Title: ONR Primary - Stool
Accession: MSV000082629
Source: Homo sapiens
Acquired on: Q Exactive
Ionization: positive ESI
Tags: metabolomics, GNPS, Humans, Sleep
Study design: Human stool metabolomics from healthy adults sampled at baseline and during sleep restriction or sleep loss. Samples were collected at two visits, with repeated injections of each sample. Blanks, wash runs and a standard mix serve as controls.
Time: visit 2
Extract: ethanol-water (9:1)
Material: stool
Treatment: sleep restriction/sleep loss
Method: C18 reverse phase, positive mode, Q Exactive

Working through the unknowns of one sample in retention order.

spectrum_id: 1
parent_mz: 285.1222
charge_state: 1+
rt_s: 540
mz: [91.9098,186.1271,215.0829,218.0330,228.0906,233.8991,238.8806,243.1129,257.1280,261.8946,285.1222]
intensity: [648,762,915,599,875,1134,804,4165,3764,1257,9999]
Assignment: Mass differences fit CO to 257.1280, C2H2O to 243.1129. Formula: undetermined. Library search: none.

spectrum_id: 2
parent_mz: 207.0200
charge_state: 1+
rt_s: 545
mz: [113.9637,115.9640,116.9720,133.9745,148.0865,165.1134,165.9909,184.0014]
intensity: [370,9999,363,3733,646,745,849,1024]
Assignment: Formula: undetermined. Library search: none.

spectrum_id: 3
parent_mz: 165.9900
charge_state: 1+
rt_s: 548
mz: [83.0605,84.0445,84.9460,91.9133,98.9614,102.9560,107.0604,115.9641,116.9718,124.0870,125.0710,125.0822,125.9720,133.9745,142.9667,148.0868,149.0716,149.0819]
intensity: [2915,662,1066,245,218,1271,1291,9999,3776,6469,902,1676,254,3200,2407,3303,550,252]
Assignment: Likely inorganic or metal-containing ion. Confidence 0.80.

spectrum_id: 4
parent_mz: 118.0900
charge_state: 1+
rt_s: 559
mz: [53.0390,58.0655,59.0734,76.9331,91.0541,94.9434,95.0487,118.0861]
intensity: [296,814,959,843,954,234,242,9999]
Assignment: Formula: undetermined. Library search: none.

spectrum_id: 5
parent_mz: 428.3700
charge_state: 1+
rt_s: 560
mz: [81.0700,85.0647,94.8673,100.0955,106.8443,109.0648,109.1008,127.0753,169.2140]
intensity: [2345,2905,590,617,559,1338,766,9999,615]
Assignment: Fragments with one fitting formula: 127.0753 C7H11O2+, 109.1008 C8H13+, 109.0648 C7H9O+, 85.0647 C5H9O+, 81.0700 C6H9+. Formula: undetermined. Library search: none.

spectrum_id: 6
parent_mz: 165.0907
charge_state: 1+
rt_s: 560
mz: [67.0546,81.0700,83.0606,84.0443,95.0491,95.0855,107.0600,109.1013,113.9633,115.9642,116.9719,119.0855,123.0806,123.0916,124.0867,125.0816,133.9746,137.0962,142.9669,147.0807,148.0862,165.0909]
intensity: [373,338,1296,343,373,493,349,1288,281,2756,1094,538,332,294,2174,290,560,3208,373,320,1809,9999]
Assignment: Likely formula C10H12O2 ([M+H]+, ion C10H13O2+).

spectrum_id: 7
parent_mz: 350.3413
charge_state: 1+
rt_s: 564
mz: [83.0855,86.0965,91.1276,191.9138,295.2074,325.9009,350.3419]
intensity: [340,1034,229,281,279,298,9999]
annotation: ["C6H11+","C5H12N+",null,null,null,null,"C23H44NO+ (precursor)"]
Assignment: A weak lead: FA 18:1 amide of piperidine, C23H43NO, [M+H]+. Confidence 0.57.

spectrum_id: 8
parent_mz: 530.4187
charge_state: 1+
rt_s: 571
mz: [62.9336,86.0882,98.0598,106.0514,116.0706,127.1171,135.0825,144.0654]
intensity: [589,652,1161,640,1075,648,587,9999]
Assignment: Fragments with one fitting formula: 144.0654 C6H10NO3+, 116.0706 C5H10NO2+, 98.0598 C5H8NO+. Tentative formulas, best first: C33H56NO4+, score 0.42. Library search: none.

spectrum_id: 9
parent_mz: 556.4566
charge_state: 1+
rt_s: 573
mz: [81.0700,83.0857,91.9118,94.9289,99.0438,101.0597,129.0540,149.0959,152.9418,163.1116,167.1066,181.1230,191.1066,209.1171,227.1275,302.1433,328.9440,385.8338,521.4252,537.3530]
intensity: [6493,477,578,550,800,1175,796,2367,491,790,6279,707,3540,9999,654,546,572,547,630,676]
annotation: ["C6H9+","C6H11+",null,null,"C5H7O2+","C5H9O2+","C6H9O3+","C10H13O+",null,"C11H15O+","C10H15O2+","C11H17O2+","C12H15O2+","C12H17O3+","C12H19O4+",null,null,null,null,null]
Assignment: Likely formula C32H58O6 ([M+NH4]+, ion C32H62NO6+). Confidence 0.78.

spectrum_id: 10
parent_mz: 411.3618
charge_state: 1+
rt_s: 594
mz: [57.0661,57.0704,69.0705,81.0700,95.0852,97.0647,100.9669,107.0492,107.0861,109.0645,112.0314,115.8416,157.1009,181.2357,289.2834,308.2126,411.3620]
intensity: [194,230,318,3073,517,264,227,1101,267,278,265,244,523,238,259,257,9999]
annotation: [null,"C4H9+","C5H9+","C6H9+","C7H11+","C6H9O+",null,"C7H7O+","C8H11+","C7H9O+",null,null,"C12H13+",null,null,null,"C29H47O+ (precursor)"]
Assignment: [M+H]+ of C29H46O; a weak lead is Stigmasta-3,5-dien-7-one, CCC(CCC(C)C1CCC2C3C(=O)C=C4C=CCCC4(C)C3CCC12C)C(C)C or something close to it. Confidence 0.51.
Structure candidates for C29H46O [M+H]+, most likely first: Stigmasta-3,5-dien-7-one, CCC(CCC(C)C1CCC2C3C(=O)C=C4C=CCCC4(C)C3CCC12C)C(C)C, p=0.31; Stigmasta-4,6-dien-3-one, CCC(CCC(C)C1CCC2C3C=CC4=CC(=O)CCC4(C)C3CCC12C)C(C)C, p=0.06; CCC(CCC(C)C1CCC2C3CC(=O)C4=CC=CCC4(C)C3CCC12C)C(C)C, p=0.05; something else, p=0.58

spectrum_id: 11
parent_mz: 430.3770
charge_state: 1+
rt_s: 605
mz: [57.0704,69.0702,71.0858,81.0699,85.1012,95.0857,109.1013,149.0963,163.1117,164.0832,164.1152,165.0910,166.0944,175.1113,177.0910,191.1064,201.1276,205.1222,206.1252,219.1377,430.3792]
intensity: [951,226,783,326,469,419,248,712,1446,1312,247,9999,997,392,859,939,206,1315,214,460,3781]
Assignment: Tentative composition C29H49O2+. What was isolated is the M+1 isotope of that ion. Confidence 0.54.

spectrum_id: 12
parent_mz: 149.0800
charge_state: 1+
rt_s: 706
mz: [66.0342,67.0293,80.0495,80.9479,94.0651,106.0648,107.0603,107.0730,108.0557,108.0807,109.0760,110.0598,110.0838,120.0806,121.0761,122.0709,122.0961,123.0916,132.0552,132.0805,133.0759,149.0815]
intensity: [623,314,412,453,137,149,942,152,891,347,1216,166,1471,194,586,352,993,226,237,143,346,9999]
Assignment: Fragments with one fitting formula: 132.0552 C7H6N3+, 122.0709 C6H8N3+, 106.0648 C7H8N+, 80.0495 C5H6N+, 67.0293 C3H3N2+, 66.0342 C4H4N+. Formula: undetermined. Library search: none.

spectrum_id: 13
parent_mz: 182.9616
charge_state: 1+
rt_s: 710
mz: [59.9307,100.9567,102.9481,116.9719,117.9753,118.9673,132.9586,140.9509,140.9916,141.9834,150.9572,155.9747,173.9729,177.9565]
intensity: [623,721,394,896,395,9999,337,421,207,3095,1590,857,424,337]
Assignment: Likely inorganic or metal-containing ion. Confidence 0.80.

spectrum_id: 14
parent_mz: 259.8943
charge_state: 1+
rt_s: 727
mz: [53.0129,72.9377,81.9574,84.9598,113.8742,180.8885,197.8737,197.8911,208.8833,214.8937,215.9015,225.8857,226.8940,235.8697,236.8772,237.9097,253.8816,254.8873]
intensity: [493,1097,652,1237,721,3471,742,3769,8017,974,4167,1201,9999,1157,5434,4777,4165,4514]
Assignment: Likely inorganic or metal-containing ion. Confidence 0.80.
